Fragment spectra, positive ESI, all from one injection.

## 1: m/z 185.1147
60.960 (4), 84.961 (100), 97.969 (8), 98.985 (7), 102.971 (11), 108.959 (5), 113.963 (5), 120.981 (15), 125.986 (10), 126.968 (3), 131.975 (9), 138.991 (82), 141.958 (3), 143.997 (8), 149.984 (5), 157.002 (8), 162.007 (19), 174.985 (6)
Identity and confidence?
Best ion formula, uncertain: C10H17O3+. This spectrum alone may not be enough to confirm it. Much of the strong signal is not assigned to this ion. It comes off at 5.6 min.

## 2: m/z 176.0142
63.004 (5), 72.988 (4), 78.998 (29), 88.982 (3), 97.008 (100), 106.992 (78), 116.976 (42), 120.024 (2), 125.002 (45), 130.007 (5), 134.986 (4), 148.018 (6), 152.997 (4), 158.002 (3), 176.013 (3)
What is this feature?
Probably not a sample metabolite as such: calcium adduct ion, CaC8H8O2+. It comes off at 4.8 min.

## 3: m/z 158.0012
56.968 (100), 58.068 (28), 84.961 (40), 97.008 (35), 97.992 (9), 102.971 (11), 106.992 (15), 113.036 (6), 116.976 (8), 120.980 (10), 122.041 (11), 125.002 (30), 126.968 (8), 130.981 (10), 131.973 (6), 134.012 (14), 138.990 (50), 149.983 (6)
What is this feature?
Probably not a sample metabolite as such: calcium adduct ion, CaC6H7ONa+. It comes off at 4.3 min.

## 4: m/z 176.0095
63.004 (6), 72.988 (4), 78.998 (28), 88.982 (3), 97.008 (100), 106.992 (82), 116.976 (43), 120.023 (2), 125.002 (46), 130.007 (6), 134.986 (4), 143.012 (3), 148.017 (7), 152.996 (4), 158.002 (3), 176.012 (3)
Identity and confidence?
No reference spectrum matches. Candidate ion formulas, none certain: C5H7NO4P+ (score 0.28, explains 45%). It comes off at 4.1 min.

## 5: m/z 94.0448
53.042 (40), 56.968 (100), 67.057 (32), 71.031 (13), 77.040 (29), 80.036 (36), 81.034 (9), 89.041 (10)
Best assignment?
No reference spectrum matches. Formula: undetermined. It comes off at 5.1 min.

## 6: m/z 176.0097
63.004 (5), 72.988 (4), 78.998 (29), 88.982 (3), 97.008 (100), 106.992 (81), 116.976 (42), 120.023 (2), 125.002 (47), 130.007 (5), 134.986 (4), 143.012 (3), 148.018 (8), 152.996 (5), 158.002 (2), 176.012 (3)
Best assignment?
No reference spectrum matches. Candidate ion formulas, none certain: C5H7NO4P+ (score 0.24, explains 45%). It comes off at 4.2 min.

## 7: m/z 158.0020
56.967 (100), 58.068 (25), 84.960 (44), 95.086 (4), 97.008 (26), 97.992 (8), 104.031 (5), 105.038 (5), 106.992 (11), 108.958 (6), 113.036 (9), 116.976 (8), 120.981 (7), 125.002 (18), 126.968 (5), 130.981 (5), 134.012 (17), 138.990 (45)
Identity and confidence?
Probably not a sample metabolite as such: calcium adduct ion, CaC6H4N3+. It comes off at 4.2 min.

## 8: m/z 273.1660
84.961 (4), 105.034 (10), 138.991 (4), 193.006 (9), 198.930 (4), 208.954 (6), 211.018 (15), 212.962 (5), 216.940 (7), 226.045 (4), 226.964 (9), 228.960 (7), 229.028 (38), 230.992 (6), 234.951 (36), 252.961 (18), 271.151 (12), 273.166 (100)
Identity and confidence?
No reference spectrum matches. Formula: undetermined. It comes off at 5.4 min.

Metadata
Sample origin: Taonia atomaria
Instrument: LCMS-qTOF
Preparation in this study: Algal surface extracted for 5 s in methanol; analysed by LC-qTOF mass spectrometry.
Study design: Surface metabolites of the brown alga Taonia atomaria were extracted by a brief methanol dip as part of the EMBRC-France EMPREINTES project.
Material: algal surface extract
Extract: methanol, 5 s surface dip
Project: Taonia atomaria EMPREINTES project
Keywords: Seaweed Surface Metabolomics
Accession: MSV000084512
